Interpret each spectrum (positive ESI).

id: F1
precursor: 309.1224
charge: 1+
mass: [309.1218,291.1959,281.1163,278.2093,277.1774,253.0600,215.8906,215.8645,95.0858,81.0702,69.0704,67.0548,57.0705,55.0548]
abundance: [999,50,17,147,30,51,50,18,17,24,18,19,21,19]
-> Neutral losses: C4H8 to 253.0600. By mass alone: 81.0702 C6H9+, 69.0704 C5H9+, 67.0548 C5H7+, 57.0705 C4H9+, 55.0548 C4H7+. No formula scored well. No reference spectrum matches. tR 6.9 min. Collision energy 40.

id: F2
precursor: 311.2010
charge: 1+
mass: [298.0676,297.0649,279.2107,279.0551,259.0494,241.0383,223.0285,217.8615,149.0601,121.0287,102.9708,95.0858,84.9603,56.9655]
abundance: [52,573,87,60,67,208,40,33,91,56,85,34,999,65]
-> Tentative composition C21H27O2+. The call may need more than this one scan. Some main peaks are unassigned, so the spectrum may be mixed. The spectrum may be mixed. tR 6.9 min. Collision energy 40.

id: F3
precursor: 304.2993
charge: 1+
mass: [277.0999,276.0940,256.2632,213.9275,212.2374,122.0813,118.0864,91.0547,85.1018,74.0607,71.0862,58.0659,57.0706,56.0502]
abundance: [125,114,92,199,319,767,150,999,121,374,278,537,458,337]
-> Main product ions: 91.0547 C7H7+, 58.0659 C3H8N+, 57.0706 C4H9+. Likely Benzododecinium, CCCCCCCCCCCC[N+](C)(C)Cc1ccccc1 or a close isomer (C21H38N, [M]+). Estimated probability 0.80. The spectrum may be mixed. tR 6.9 min. Collision energy 40.
Chance of each structure for C21H38N [M]+: Benzododecinium, CCCCCCCCCCCC[N+](C)(C)Cc1ccccc1, p=0.80; something else, p=0.20

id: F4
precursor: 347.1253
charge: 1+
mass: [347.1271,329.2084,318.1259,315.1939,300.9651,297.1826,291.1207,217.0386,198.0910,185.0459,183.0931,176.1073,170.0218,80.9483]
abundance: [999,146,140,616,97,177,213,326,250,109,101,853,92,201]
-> No formula scored well. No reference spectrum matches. The spectrum may be mixed. tR 6.9 min. Collision energy 40.

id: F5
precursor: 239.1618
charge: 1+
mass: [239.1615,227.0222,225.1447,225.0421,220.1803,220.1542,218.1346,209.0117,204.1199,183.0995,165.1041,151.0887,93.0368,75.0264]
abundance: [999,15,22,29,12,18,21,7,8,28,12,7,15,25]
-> Reads as siloxane background ion. This scan alone may not settle the call. Estimated probability 0.93. tR 6.9 min. Collision energy 40.

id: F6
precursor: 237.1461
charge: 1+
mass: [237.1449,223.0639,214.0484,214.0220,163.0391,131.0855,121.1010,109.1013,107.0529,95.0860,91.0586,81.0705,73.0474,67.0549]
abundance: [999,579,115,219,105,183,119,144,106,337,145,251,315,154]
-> By mass alone: 109.1013 C8H13+, 95.0860 C7H11+, 81.0705 C6H9+, 67.0549 C5H7+. No formula scored well. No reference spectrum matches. tR 6.9 min. Collision energy 40.

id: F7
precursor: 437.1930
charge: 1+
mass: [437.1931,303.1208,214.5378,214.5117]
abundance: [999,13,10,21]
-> Ion formula C24H30NaO6+; adduct and structure open. This scan alone may not settle the call. tR 6.9 min. Collision energy 40.

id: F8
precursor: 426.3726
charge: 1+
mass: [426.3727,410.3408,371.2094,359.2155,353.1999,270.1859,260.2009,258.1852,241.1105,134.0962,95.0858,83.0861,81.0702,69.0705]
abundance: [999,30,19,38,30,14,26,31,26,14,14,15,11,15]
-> Tentative composition C29H48NO+. This scan alone may not settle the call. Estimated probability 0.75. tR 6.9 min. Collision energy 40.

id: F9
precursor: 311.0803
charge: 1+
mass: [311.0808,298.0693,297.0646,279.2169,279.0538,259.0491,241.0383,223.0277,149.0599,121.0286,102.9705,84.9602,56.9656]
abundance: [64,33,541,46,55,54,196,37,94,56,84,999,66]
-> Likely calcium adduct ion: CaC13H19O6+. Estimated probability 0.69. The spectrum may be mixed. tR 6.9 min. Collision energy 40.

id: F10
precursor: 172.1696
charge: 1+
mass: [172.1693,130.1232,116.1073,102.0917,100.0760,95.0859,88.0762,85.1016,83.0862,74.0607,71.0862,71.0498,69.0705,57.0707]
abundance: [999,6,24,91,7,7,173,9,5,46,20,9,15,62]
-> Neutral losses: C4H8 to 116.1073. [M+H]+ of C10H21NO, probably Decanamide, CCCCCCCCCC(N)=O. Estimated probability 0.74. tR 6.9 min. Collision energy 40.
Chance of each structure for C10H21NO [M+H]+: Decanamide, CCCCCCCCCC(N)=O, p=0.74; something else, p=0.26

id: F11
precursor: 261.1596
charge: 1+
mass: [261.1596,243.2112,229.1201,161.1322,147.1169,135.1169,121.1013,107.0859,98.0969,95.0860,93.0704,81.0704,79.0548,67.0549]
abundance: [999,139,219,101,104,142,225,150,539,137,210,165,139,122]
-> Assigned ions: 121.1013 C9H13+, 98.0969 C6H12N+, 93.0704 C7H9+, 81.0704 C6H9+. Likely formula C15H20N2O2 ([M+H]+, ion C15H21N2O2+). Estimated probability 0.76. The spectrum may be mixed. tR 6.9 min. Collision energy 40.

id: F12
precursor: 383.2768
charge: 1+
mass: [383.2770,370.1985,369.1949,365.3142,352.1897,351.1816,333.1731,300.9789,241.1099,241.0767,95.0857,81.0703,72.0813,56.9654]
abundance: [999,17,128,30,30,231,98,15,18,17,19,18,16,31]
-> Tentative composition C20H40NaO5+. The call may need more than this one scan. tR 6.9 min. Collision energy 40.

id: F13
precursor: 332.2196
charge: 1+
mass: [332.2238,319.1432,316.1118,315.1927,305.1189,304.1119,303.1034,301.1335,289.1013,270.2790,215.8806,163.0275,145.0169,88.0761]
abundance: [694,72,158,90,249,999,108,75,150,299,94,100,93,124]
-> By mass alone: 88.0761 C4H10NO+. No formula scored well. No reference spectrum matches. tR 6.9 min. Collision energy 40.

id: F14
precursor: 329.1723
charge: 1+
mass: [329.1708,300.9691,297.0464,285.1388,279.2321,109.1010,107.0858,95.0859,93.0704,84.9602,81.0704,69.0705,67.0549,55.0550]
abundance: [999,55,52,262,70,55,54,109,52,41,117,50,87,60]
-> By mass alone: 109.1010 C8H13+, 107.0858 C8H11+, 95.0859 C7H11+, 81.0704 C6H9+, 67.0549 C5H7+. No formula scored well. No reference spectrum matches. tR 6.9 min. Collision energy 40.

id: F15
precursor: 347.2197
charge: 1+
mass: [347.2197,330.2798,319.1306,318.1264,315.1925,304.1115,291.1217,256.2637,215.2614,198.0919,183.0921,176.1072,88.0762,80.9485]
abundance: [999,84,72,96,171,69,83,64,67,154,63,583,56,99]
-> By mass alone: 88.0762 C4H10NO+. No formula scored well. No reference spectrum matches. The spectrum may be mixed. tR 6.9 min. Collision energy 40.

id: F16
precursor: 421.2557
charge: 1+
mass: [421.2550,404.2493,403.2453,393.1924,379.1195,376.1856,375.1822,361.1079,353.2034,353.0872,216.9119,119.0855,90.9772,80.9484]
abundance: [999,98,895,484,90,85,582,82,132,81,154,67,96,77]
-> Neutral losses: H2O to 403.2453. Tentative composition C20H33N6O4+. The call may need more than this one scan. tR 6.9 min. Collision energy 40.

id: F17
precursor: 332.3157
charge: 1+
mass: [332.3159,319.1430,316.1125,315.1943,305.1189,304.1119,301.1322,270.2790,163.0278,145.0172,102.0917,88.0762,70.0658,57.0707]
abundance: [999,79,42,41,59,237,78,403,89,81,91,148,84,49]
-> Fragment formulas: 270.2790 C17H36NO+, 57.0707 C4H9+. Tentative composition C19H42NO3+. Estimated probability 0.63. tR 6.9 min. Collision energy 40.

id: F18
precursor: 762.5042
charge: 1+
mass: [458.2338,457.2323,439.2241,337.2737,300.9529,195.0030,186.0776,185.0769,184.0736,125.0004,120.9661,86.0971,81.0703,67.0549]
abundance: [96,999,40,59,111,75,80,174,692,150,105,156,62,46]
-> Fragments: 457.2323 C21H39NaO7P+, 337.2737 C21H37O3+, 195.0030 C3H9NaO6P+, 86.0971 C5H12N+, 81.0703 C6H9+, 67.0549 C5H7+. Tentative composition C41H74NNaO8P+. Estimated probability 0.57. tR 6.9 min. Collision energy 40.

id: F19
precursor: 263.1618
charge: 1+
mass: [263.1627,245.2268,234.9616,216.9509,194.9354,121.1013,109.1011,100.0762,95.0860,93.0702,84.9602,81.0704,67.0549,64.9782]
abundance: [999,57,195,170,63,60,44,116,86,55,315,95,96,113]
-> Tentative composition C14H24NaO3+. The call may need more than this one scan. The spectrum may be mixed. tR 6.9 min. Collision energy 40.

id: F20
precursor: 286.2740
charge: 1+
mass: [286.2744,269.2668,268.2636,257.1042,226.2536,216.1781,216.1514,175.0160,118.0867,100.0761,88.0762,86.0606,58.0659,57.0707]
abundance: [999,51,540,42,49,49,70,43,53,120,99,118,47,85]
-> Neutral losses: H2O to 268.2636. Likely formula C17H35NO2 ([M+H]+, ion C17H36NO2+). Estimated probability 0.84. tR 6.9 min. Collision energy 40.

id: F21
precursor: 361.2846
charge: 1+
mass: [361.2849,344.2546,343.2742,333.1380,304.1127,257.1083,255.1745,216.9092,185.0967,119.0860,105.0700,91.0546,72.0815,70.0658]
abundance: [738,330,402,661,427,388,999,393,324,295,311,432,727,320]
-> Neutral losses: H2O to 343.2742. Tentative composition C22H37N2O2+. The call may need more than this one scan. Estimated probability 0.72. The spectrum may be mixed. tR 6.9 min. Collision energy 40.

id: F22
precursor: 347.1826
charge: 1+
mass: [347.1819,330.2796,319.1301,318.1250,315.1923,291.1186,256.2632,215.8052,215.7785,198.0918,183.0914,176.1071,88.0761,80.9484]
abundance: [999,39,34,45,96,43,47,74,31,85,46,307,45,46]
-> By mass alone: 88.0761 C4H10NO+. No formula scored well. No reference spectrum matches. The spectrum may be mixed. tR 6.9 min. Collision energy 40.

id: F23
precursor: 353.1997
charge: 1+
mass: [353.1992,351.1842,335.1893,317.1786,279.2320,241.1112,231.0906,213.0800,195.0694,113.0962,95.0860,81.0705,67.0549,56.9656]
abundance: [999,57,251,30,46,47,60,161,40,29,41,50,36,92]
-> Likely calcium adduct ion: CaC18H33O4+. Estimated probability 0.55. tR 6.9 min. Collision energy 40.

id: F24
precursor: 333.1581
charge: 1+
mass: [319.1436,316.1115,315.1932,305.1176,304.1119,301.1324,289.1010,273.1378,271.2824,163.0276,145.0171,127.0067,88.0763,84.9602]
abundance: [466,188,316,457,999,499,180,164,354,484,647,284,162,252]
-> Neutral losses: CH4O to 301.1324. By mass alone: 88.0763 C4H10NO+. No formula scored well. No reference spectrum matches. The spectrum may be mixed. tR 6.9 min. Collision energy 40.

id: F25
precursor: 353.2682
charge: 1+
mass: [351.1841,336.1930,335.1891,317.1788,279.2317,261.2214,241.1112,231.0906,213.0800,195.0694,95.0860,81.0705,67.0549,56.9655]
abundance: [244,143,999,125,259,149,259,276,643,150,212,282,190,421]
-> Tentative composition C21H37O4+. Another ion of the same compound would help confirm this. The spectrum may be mixed. tR 6.9 min. Collision energy 40.

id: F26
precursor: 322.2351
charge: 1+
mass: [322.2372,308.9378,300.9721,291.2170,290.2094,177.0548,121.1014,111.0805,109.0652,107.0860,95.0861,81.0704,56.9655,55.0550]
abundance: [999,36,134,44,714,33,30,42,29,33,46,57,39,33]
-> Neutral losses: CH4O to 290.2094. By mass alone: 111.0805 C7H11O+, 95.0861 C7H11+, 81.0704 C6H9+. No formula scored well. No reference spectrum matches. tR 6.9 min. Collision energy 40.

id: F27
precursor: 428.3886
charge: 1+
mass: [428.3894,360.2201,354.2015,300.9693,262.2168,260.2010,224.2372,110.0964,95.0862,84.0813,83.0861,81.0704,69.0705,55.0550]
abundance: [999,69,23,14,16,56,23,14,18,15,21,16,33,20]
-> Tentative composition C29H50NO+. This scan alone may not settle the call. Estimated probability 0.87. tR 6.9 min. Collision energy 40.

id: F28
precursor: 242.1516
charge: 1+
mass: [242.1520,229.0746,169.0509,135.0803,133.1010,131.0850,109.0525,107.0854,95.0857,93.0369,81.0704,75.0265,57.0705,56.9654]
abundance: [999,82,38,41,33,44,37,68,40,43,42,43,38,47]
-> By mass alone: 107.0854 C8H11+, 95.0857 C7H11+, 81.0704 C6H9+, 57.0705 C4H9+. No formula scored well. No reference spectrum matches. tR 6.9 min. Collision energy 40.

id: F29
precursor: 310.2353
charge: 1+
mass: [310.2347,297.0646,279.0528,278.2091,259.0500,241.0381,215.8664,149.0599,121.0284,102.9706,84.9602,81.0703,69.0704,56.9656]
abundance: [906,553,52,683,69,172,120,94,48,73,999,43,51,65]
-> Neutral losses: CH4O to 278.2091. By mass alone: 69.0704 C5H9+. No formula scored well. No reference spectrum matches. tR 6.9 min. Collision energy 40.

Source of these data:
Organism: Triticum aestivum
Mass spectrometer: Thermo Q Exactive HF-X Orbitrap
Strain: Zhoumai 22
Material: grain
Method: positive polarity, C18
Extract: 80% methanol
Sample: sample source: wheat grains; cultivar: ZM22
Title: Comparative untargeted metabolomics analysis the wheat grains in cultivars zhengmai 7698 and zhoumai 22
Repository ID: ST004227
